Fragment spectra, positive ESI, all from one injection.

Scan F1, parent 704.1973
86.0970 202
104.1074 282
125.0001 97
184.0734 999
By mass alone: 104.1074 C5H14NO+, 86.0970 C5H12N+. Often a marker: 104.1074 (choline); isomers are possible. No formula scored well. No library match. Eluted at 10.0 min.

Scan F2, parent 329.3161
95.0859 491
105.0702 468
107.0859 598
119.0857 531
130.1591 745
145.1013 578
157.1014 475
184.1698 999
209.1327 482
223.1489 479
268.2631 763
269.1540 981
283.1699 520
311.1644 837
Ion formula probably C19H41N2O2+. Eluted at 10.0 min.

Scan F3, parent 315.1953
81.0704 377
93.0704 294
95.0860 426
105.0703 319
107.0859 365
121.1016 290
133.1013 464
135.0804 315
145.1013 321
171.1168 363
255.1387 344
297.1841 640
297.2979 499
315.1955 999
The ion is C20H27O3+. Estimated probability 1.00. Eluted at 10.0 min.
Annotated peaks: 315.1955 precursor; 255.1387 C17H19O2+; 171.1168 C13H15+; 135.0804 C9H11O+; 121.1016 C9H13+; 107.0859 C8H11+; 105.0703 C8H9+; 95.0860 C7H11+; 93.0704 C7H9+; 81.0704 C6H9+

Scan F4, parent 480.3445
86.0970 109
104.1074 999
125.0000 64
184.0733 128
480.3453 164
Likely the lipid LPC O-16:1 (C24H50NO6P, [M+H]+). Estimated probability 0.78. Eluted at 10.0 min.
Annotated peaks: 480.3453 precursor; 184.0733 C5H15NO4P+; 125.0000 C2H6O4P+; 104.1074 C5H14NO+; 86.0970 C5H12N+

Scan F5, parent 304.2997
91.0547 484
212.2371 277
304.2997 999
[M]+ of C21H38N: Benzododecinium, CCCCCCCCCCCC[N+](C)(C)Cc1ccccc1, or an isomer much like it. Likely class: Benzene and substituted derivatives. Estimated probability 0.97. Eluted at 10.0 min.
Annotated peaks: 304.2997 precursor; 212.2371 C14H30N+; 91.0547 C7H7+
Ranked candidates for C21H38N [M]+: 97% Benzododecinium, CCCCCCCCCCCC[N+](C)(C)Cc1ccccc1; 3% not listed

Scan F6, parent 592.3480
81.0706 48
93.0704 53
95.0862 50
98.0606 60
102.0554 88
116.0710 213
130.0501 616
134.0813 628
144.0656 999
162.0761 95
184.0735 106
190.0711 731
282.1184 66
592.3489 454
Ion formula probably C32H50NO9+. A better scan would help confirm this. Estimated probability 0.74. Eluted at 10.0 min.
Annotated peaks: 592.3489 precursor; 282.1184 C10H20NO8+; 190.0711 C7H12NO5+; 184.0735 C9H12O4+•; 162.0761 C6H12NO4+; 144.0656 C6H10NO3+; 134.0813 C5H12NO3+; 130.0501 C5H8NO3+; 116.0710 C5H10NO2+; 102.0554 C4H8NO2+; 98.0606 C5H8NO+; 95.0862 C7H11+; 93.0704 C7H9+; 81.0706 C6H9+

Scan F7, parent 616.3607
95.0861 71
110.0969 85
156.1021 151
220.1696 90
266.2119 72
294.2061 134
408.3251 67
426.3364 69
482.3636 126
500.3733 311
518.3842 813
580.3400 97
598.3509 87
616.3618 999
By mass alone: 156.1021 C8H14NO2+, 110.0969 C7H12N+, 95.0861 C7H11+. No formula scored well. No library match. Eluted at 10.0 min.

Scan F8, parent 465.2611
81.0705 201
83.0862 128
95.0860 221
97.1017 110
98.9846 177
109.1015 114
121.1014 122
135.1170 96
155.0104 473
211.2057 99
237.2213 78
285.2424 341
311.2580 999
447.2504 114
Ion formula probably C22H42O8P+. Estimated probability 0.52. Eluted at 10.1 min.
Annotated peaks: 285.2424 C17H33O3+; 237.2213 C16H29O+; 211.2057 C14H27O+; 155.0104 C3H8O5P+; 135.1170 C10H15+; 121.1014 C9H13+; 109.1015 C8H13+; 98.9846 H4O4P+; 97.1017 C7H13+; 95.0860 C7H11+; 83.0862 C6H11+; 81.0705 C6H9+

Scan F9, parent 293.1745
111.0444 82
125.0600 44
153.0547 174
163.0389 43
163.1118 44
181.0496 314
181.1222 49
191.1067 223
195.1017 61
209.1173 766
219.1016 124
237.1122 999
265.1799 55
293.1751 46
C17H25O4+; most likely C17H24O4 as [M+H]+. No structure assigned. Estimated probability 0.83. Eluted at 10.1 min.
Annotated peaks: 293.1751 precursor; 265.1799 C16H25O3+; 237.1122 C13H17O4+; 219.1016 C13H15O3+; 209.1173 C12H17O3+; 195.1017 C11H15O3+; 191.1067 C12H15O2+; 181.1222 C11H17O2+; 181.0496 C9H9O4+; 163.1118 C11H15O+; 163.0389 C9H7O3+; 153.0547 C8H9O3+; 125.0600 C7H9O2+; 111.0444 C6H7O2+

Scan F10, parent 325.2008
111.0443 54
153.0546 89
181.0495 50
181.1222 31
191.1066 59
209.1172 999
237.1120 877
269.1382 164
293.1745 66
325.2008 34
C18H29O5+; most likely C18H28O5 as [M+H]+. No structure assigned. Estimated probability 0.84. Eluted at 10.1 min.
Annotated peaks: 325.2008 precursor; 237.1120 C13H17O4+; 209.1172 C12H17O3+; 191.1066 C12H15O2+; 181.0495 C9H9O4+; 153.0546 C8H9O3+; 111.0443 C6H7O2+

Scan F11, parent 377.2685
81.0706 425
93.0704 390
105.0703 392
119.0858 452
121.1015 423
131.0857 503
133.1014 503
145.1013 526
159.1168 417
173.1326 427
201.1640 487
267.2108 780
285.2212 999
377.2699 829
The ion is C23H37O4+. Estimated probability 0.99. Eluted at 10.1 min.
Annotated peaks: 377.2699 precursor; 267.2108 C20H27+; 201.1640 C15H21+; 173.1326 C13H17+; 159.1168 C12H15+; 131.0857 C10H11+; 121.1015 C9H13+; 119.0858 C9H11+; 105.0703 C8H9+; 93.0704 C7H9+; 81.0706 C6H9+

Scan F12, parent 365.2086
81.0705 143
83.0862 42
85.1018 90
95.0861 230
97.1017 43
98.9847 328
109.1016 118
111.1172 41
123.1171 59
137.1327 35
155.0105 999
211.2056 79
By mass alone: 123.1171 C9H15+, 109.1016 C8H13+, 95.0861 C7H11+, 85.1018 C6H13+, 81.0705 C6H9+. Formula candidates: C17H34O6P+ 0.43; C22H30NaO3+ 0.14. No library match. Eluted at 10.1 min.

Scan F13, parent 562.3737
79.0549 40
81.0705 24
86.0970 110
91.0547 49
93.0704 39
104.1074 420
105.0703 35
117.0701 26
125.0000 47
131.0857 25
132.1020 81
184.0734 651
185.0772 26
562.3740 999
By mass alone: 132.1020 C6H14NO2+, 105.0703 C8H9+, 104.1074 C5H14NO+, 93.0704 C7H9+, 91.0547 C7H7+, 86.0970 C5H12N+, 79.0549 C6H7+. Often a marker: 104.1074 (choline); isomers are possible. No formula scored well. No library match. Eluted at 10.1 min.

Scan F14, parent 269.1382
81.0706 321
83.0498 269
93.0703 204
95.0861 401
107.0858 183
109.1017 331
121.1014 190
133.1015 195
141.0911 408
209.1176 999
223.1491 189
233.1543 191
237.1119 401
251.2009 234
C14H21O5+; most likely C14H20O5 as [M+H]+. No structure assigned. Estimated probability 0.89. Eluted at 10.1 min.
Annotated peaks: 209.1176 C12H17O3+; 141.0911 C8H13O2+; 121.1014 C9H13+; 109.1017 C8H13+; 107.0858 C8H11+; 95.0861 C7H11+; 93.0703 C7H9+; 83.0498 C5H7O+; 81.0706 C6H9+

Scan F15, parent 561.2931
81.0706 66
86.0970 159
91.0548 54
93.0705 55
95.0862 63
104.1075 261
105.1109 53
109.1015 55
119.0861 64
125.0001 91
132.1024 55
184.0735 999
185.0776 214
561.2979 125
By mass alone: 132.1024 C6H14NO2+, 119.0861 C9H11+, 109.1015 C8H13+, 104.1075 C5H14NO+, 95.0862 C7H11+, 93.0705 C7H9+, 91.0548 C7H7+, 86.0970 C5H12N+. Often a marker: 104.1075 (choline); isomers are possible. Formula candidates: C31H42N2NaO6+ 0.09. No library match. Eluted at 10.1 min.

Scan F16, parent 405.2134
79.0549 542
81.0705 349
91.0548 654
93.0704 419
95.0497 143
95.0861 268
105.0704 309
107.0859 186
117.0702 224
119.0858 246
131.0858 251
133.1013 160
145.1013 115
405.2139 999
By mass alone: 131.0858 C10H11+, 119.0858 C9H11+, 117.0702 C9H9+, 107.0859 C8H11+, 105.0704 C8H9+, 95.0861 C7H11+, 95.0497 C6H7O+, 93.0704 C7H9+, 91.0548 C7H7+, 81.0705 C6H9+, 79.0549 C6H7+. Often a marker: 91.0548 (benzyl or tropylium); isomers are possible. Formula candidates: C26H27F2N2+ 0.29; C20H29N4O5+ 0.22. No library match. Eluted at 10.1 min.

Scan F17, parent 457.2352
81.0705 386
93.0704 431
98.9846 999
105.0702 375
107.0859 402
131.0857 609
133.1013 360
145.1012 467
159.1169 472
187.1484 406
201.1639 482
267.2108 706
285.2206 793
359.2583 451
A weak lead: LPA 20:5, C23H37O7P, [M+H]+. Estimated probability 0.51. Eluted at 10.2 min.
Annotated peaks: 359.2583 C23H35O3+; 267.2108 C20H27+; 201.1639 C15H21+; 187.1484 C14H19+; 159.1169 C12H15+; 131.0857 C10H11+; 107.0859 C8H11+; 105.0702 C8H9+; 98.9846 H4O4P+; 93.0704 C7H9+; 81.0705 C6H9+

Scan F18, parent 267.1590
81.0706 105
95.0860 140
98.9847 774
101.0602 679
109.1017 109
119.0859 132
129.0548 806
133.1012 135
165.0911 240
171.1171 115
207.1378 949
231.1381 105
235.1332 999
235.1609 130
C15H23O4+; most likely C15H22O4 as [M+H]+. No structure assigned. Estimated probability 0.90. Eluted at 10.2 min.
Annotated peaks: 235.1332 C14H19O3+; 231.1381 C15H19O2+; 207.1378 C13H19O2+; 171.1171 C13H15+; 165.0911 C10H13O2+; 129.0548 C6H9O3+; 119.0859 C9H11+; 109.1017 C8H13+; 101.0602 C5H9O2+; 95.0860 C7H11+; 81.0706 C6H9+

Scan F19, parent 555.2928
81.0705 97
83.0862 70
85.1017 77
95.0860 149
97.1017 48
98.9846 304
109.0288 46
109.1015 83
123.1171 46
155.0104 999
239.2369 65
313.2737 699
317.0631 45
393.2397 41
Likely the lipid LPI 16:0 (C25H49O12P, [M+H-H2O]+). Estimated probability 0.83. Eluted at 10.2 min.
Annotated peaks: 239.2369 C16H31O+; 155.0104 C3H8O5P+; 123.1171 C9H15+; 109.1015 C8H13+; 109.0288 C6H5O2+; 98.9846 H4O4P+; 97.1017 C7H13+; 95.0860 C7H11+; 85.1017 C6H13+; 83.0862 C6H11+; 81.0705 C6H9+

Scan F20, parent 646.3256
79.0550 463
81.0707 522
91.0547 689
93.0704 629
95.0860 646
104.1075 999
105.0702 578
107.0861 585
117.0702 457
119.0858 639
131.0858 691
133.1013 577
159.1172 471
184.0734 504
By mass alone: 159.1172 C12H15+, 131.0858 C10H11+, 119.0858 C9H11+, 117.0702 C9H9+, 107.0861 C8H11+, 105.0702 C8H9+, 104.1075 C5H14NO+, 95.0860 C7H11+, 93.0704 C7H9+, 91.0547 C7H7+. Often a marker: 104.1075 (choline), 91.0547 (benzyl or tropylium); isomers are possible. No formula scored well. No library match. Eluted at 10.2 min.

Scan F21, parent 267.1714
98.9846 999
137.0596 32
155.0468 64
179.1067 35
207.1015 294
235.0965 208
Tentatively Tributyl phosphate, CCCCOP(=O)(OCCCC)OCCCC (C12H27O4P, [M+H]+). Likely class: Organic phosphoric acids and derivatives. Estimated probability 0.63. Eluted at 10.2 min.
Annotated peaks: 155.0468 C4H12O4P+; 98.9846 H4O4P+
Ranked candidates for C12H27O4P [M+H]+: 63% Tributyl phosphate, CCCCOP(=O)(OCCCC)OCCCC; 8% Triisobutyl phosphate, CC(C)COP(=O)(OCC(C)C)OCC(C)C; 29% not listed

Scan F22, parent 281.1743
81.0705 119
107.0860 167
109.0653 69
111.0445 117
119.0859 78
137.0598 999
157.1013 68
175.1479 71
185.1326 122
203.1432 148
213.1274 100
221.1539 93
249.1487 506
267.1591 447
C16H25O4+; most likely C16H24O4 as [M+H]+. No structure assigned. Estimated probability 0.86. Eluted at 10.2 min.
Annotated peaks: 267.1591 C15H23O4+; 249.1487 C15H21O3+; 221.1539 C14H21O2+; 213.1274 C15H17O+; 203.1432 C14H19O+; 185.1326 C14H17+; 175.1479 C13H19+; 137.0598 C8H9O2+; 119.0859 C9H11+; 111.0445 C6H7O2+; 109.0653 C7H9O+; 107.0860 C8H11+; 81.0705 C6H9+

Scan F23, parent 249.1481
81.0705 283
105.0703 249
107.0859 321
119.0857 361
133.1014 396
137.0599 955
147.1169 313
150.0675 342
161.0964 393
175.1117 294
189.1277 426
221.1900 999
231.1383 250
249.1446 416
The ion is C15H21O3+. Estimated probability 1.00. Eluted at 10.2 min.
Annotated peaks: 231.1383 C15H19O2+; 189.1277 C13H17O+; 175.1117 C12H15O+; 161.0964 C11H13O+; 150.0675 C9H10O2+•; 147.1169 C11H15+; 137.0599 C8H9O2+; 119.0857 C9H11+; 107.0859 C8H11+; 105.0703 C8H9+; 81.0705 C6H9+

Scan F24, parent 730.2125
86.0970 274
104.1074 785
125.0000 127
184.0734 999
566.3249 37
By mass alone: 104.1074 C5H14NO+, 86.0970 C5H12N+. Often a marker: 104.1074 (choline); isomers are possible. No formula scored well. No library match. Eluted at 10.2 min.

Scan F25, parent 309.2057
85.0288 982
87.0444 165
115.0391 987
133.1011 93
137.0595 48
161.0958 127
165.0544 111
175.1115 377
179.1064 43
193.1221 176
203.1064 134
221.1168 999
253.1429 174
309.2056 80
C18H29O4+; most likely C18H28O4 as [M+H]+. No structure assigned. Estimated probability 0.84. Eluted at 10.3 min.
Annotated peaks: 309.2056 precursor; 193.1221 C12H17O2+; 179.1064 C11H15O2+; 175.1115 C12H15O+; 165.0544 C9H9O3+; 161.0958 C11H13O+; 137.0595 C8H9O2+; 115.0391 C5H7O3+; 87.0444 C4H7O2+; 85.0288 C4H5O2+

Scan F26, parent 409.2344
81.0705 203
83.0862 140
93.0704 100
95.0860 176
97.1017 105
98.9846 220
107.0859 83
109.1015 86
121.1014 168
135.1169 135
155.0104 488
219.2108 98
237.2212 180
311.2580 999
The ion is C19H38O7P+. Likely class: Glycerophospholipids. Estimated probability 1.00. Eluted at 10.3 min.
Annotated peaks: 237.2212 C16H29O+; 219.2108 C16H27+; 155.0104 C3H8O5P+; 135.1169 C10H15+; 121.1014 C9H13+; 109.1015 C8H13+; 107.0859 C8H11+; 98.9846 H4O4P+; 97.1017 C7H13+; 95.0860 C7H11+; 93.0704 C7H9+; 83.0862 C6H11+; 81.0705 C6H9+

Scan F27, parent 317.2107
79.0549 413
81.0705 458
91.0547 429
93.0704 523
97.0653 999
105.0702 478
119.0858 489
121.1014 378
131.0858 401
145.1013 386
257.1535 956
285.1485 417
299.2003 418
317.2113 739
C20H29O3+; most likely C20H28O3 as [M+H]+. No structure assigned. Estimated probability 0.72. Eluted at 10.3 min.
Annotated peaks: 317.2113 precursor; 257.1535 C17H21O2+; 131.0858 C10H11+; 121.1014 C9H13+; 119.0858 C9H11+; 105.0702 C8H9+; 97.0653 C6H9O+; 93.0704 C7H9+; 91.0547 C7H7+; 81.0705 C6H9+; 79.0549 C6H7+

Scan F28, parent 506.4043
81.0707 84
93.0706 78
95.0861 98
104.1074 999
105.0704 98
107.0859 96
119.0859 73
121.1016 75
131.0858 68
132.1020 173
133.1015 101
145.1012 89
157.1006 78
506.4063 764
Formula candidates: C27H56NO7+ 0.72. Assuming C27H56NO7+: assigned ions: 131.0858 C10H11+, 121.1016 C9H13+, 119.0859 C9H11+, 107.0859 C8H11+, 105.0704 C8H9+, 95.0861 C7H11+, 93.0706 C7H9+, 81.0707 C6H9+. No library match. Eluted at 10.3 min.

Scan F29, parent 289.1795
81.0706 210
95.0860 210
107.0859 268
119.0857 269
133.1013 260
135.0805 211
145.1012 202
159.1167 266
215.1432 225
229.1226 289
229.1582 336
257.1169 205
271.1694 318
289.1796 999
The ion is C18H25O3+. Estimated probability 0.98. Eluted at 10.3 min.
Annotated peaks: 289.1796 precursor; 271.1694 C18H23O2+; 229.1226 C15H17O2+; 215.1432 C15H19O+; 159.1167 C12H15+; 135.0805 C9H11O+; 119.0857 C9H11+; 107.0859 C8H11+; 95.0860 C7H11+; 81.0706 C6H9+

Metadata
Source given for the study: environmental samples
MS platform: Q Exactive
Preparation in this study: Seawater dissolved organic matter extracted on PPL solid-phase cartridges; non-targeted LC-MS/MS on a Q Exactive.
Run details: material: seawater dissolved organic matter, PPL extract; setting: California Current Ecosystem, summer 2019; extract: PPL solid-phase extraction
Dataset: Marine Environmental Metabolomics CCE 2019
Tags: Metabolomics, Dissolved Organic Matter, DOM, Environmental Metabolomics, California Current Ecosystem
